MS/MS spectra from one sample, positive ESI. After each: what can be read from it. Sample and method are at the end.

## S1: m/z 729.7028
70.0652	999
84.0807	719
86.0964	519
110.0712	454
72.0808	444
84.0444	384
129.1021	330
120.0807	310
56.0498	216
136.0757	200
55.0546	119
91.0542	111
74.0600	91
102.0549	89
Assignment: Fragments with one fitting formula: 136.0757 C8H10NO+, 129.1021 C6H13N2O+, 120.0807 C8H10N+, 110.0712 C5H8N3+, 102.0549 C4H8NO2+, 91.0542 C7H7+, 86.0964 C5H12N+, 84.0807 C5H10N+, 84.0444 C4H6NO+, 74.0600 C3H8NO+, 72.0808 C4H10N+, 70.0652 C4H8N+, 56.0498 C3H6N+, 55.0546 C4H7+. tR 2.4 min.

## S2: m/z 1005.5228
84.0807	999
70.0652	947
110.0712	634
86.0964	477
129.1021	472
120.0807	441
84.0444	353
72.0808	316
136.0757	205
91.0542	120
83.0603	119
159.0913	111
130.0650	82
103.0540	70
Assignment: Fragments with one fitting formula: 159.0913 C10H11N2+, 136.0757 C8H10NO+, 130.0650 C9H8N+, 129.1021 C6H13N2O+, 120.0807 C8H10N+, 110.0712 C5H8N3+, 103.0540 C8H7+, 91.0542 C7H7+, 86.0964 C5H12N+, 84.0807 C5H10N+, 84.0444 C4H6NO+, 83.0603 C4H7N2+, 72.0808 C4H10N+, 70.0652 C4H8N+. tR 2.4 min.

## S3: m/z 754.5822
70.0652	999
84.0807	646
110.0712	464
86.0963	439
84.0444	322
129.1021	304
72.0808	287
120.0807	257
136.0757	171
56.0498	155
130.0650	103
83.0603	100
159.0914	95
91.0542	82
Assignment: Fragments with one fitting formula: 159.0914 C10H11N2+, 136.0757 C8H10NO+, 130.0650 C9H8N+, 129.1021 C6H13N2O+, 120.0807 C8H10N+, 110.0712 C5H8N3+, 91.0542 C7H7+, 86.0963 C5H12N+, 84.0807 C5H10N+, 84.0444 C4H6NO+, 83.0603 C4H7N2+, 72.0808 C4H10N+, 70.0652 C4H8N+, 56.0498 C3H6N+. tR 2.5 min.

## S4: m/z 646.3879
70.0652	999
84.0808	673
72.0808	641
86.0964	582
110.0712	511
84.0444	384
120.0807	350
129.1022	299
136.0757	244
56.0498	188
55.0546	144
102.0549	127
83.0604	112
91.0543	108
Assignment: Fragments with one fitting formula: 136.0757 C8H10NO+, 129.1022 C6H13N2O+, 120.0807 C8H10N+, 110.0712 C5H8N3+, 102.0549 C4H8NO2+, 91.0543 C7H7+, 86.0964 C5H12N+, 84.0808 C5H10N+, 84.0444 C4H6NO+, 83.0604 C4H7N2+, 72.0808 C4H10N+, 70.0652 C4H8N+, 56.0498 C3H6N+, 55.0546 C4H7+. tR 2.5 min.

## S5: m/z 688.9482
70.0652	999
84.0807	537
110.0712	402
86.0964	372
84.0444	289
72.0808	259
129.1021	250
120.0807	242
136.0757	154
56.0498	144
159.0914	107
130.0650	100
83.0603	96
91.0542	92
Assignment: Fragments with one fitting formula: 159.0914 C10H11N2+, 136.0757 C8H10NO+, 130.0650 C9H8N+, 129.1021 C6H13N2O+, 120.0807 C8H10N+, 110.0712 C5H8N3+, 91.0542 C7H7+, 86.0964 C5H12N+, 84.0807 C5H10N+, 84.0444 C4H6NO+, 83.0603 C4H7N2+, 72.0808 C4H10N+, 70.0652 C4H8N+, 56.0498 C3H6N+. tR 2.5 min.

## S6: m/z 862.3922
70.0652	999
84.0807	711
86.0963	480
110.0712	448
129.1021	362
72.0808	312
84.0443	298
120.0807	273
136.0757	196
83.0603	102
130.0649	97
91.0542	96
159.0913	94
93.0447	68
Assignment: Fragments with one fitting formula: 159.0913 C10H11N2+, 136.0757 C8H10NO+, 130.0649 C9H8N+, 129.1021 C6H13N2O+, 120.0807 C8H10N+, 110.0712 C5H8N3+, 93.0447 C5H5N2+, 91.0542 C7H7+, 86.0963 C5H12N+, 84.0807 C5H10N+, 84.0443 C4H6NO+, 83.0603 C4H7N2+, 72.0808 C4H10N+, 70.0652 C4H8N+. tR 2.5 min.

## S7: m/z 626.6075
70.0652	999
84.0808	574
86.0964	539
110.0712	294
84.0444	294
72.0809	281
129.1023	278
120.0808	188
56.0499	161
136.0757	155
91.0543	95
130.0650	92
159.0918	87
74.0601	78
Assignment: Candidate ion formulas, none certain: C39H80NO4+ (score 0.74, explains 81%). Fragments with one fitting formula: 136.0757 C8H10NO+, 130.0650 C9H8N+, 120.0808 C8H10N+, 91.0543 C7H7+, 86.0964 C5H12N+, 84.0808 C5H10N+, 84.0444 C4H6NO+, 74.0601 C3H8NO+, 72.0809 C4H10N+, 70.0652 C4H8N+, 56.0499 C3H6N+. tR 2.5 min.

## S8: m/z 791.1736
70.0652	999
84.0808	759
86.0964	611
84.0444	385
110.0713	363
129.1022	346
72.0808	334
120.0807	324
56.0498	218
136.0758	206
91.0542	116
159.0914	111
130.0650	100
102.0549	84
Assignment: Fragments with one fitting formula: 159.0914 C10H11N2+, 136.0758 C8H10NO+, 130.0650 C9H8N+, 129.1022 C6H13N2O+, 120.0807 C8H10N+, 110.0713 C5H8N3+, 102.0549 C4H8NO2+, 91.0542 C7H7+, 86.0964 C5H12N+, 84.0808 C5H10N+, 84.0444 C4H6NO+, 72.0808 C4H10N+, 70.0652 C4H8N+, 56.0498 C3H6N+. tR 2.5 min.

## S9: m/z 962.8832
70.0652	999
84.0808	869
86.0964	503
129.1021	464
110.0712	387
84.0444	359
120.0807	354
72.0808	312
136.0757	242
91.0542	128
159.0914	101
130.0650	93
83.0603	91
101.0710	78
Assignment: Fragments with one fitting formula: 159.0914 C10H11N2+, 136.0757 C8H10NO+, 130.0650 C9H8N+, 129.1021 C6H13N2O+, 120.0807 C8H10N+, 110.0712 C5H8N3+, 101.0710 C4H9N2O+, 91.0542 C7H7+, 86.0964 C5H12N+, 84.0808 C5H10N+, 84.0444 C4H6NO+, 83.0603 C4H7N2+, 72.0808 C4H10N+, 70.0652 C4H8N+. tR 2.5 min.

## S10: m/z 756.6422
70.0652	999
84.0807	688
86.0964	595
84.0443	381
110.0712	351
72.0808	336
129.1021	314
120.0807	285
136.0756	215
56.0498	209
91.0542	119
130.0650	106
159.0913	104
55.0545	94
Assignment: Candidate ion formulas, none certain: C47H86N3O2S+ (score 0.11, explains 100%). Fragments with one fitting formula: 159.0913 C10H11N2+, 136.0756 C8H10NO+, 130.0650 C9H8N+, 129.1021 C6H13N2O+, 120.0807 C8H10N+, 110.0712 C5H8N3+, 91.0542 C7H7+, 86.0964 C5H12N+, 84.0807 C5H10N+, 84.0443 C4H6NO+, 72.0808 C4H10N+, 70.0652 C4H8N+, 56.0498 C3H6N+, 55.0545 C4H7+. tR 2.5 min.

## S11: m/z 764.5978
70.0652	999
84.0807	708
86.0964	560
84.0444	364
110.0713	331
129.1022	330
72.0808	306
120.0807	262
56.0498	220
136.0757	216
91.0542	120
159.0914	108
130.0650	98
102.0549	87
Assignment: Fragments with one fitting formula: 159.0914 C10H11N2+, 136.0757 C8H10NO+, 130.0650 C9H8N+, 129.1022 C6H13N2O+, 120.0807 C8H10N+, 110.0713 C5H8N3+, 102.0549 C4H8NO2+, 91.0542 C7H7+, 86.0964 C5H12N+, 84.0807 C5H10N+, 84.0444 C4H6NO+, 72.0808 C4H10N+, 70.0652 C4H8N+, 56.0498 C3H6N+. tR 2.5 min.

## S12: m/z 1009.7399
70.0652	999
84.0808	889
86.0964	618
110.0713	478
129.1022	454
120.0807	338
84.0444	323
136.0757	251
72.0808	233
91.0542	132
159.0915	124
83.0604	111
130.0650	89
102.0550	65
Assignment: Fragments with one fitting formula: 159.0915 C10H11N2+, 136.0757 C8H10NO+, 130.0650 C9H8N+, 129.1022 C6H13N2O+, 120.0807 C8H10N+, 110.0713 C5H8N3+, 102.0550 C4H8NO2+, 91.0542 C7H7+, 86.0964 C5H12N+, 84.0808 C5H10N+, 84.0444 C4H6NO+, 83.0604 C4H7N2+, 72.0808 C4H10N+, 70.0652 C4H8N+. tR 2.6 min.

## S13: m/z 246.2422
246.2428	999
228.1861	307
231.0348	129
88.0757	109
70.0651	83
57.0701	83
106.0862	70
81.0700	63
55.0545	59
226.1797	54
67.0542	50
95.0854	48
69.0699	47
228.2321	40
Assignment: The ion is C14H32NO2+. tR 2.6 min.
Peaks:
55.0545 = C4H7+
57.0701 = C4H9+
67.0542 = C5H7+
69.0699 = C5H9+
81.0700 = C6H9+
95.0854 = C7H11+
228.2321 = C14H30NO+
246.2428 = C14H32NO2+ (precursor)

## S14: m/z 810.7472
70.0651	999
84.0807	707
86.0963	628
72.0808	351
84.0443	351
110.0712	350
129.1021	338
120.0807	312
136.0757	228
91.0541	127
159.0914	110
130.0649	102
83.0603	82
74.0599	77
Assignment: Fragments with one fitting formula: 159.0914 C10H11N2+, 136.0757 C8H10NO+, 130.0649 C9H8N+, 129.1021 C6H13N2O+, 120.0807 C8H10N+, 110.0712 C5H8N3+, 91.0541 C7H7+, 86.0963 C5H12N+, 84.0807 C5H10N+, 84.0443 C4H6NO+, 83.0603 C4H7N2+, 74.0599 C3H8NO+, 72.0808 C4H10N+, 70.0651 C4H8N+. tR 2.6 min.

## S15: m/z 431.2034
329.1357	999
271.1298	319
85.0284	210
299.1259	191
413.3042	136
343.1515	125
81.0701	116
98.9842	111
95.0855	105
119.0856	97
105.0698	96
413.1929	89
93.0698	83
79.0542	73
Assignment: Ion C22H32NaO7+, likely [M+Na]+ of C22H32O7; structure open. tR 2.7 min.
Peaks:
79.0542 = C6H7+
81.0701 = C6H9+
85.0284 = C4H5O2+
93.0698 = C7H9+
95.0855 = C7H11+
105.0698 = C8H9+
119.0856 = C9H11+
271.1298 = C15H20NaO3+
299.1259 = C16H20NaO4+
329.1357 = C17H22NaO5+
343.1515 = C18H24NaO5+
413.1929 = C22H30NaO6+

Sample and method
Sample origin: Mus musculus
Mass spectrometer: Q Exactive
Preparation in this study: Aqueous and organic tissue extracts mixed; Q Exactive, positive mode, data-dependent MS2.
Method: Q Exactive, positive mode, ddMS2
Extract: aqueous and organic extracts mixed
Material: oesophagus tissue
Title: Mice GIMap Oesophagus Positive
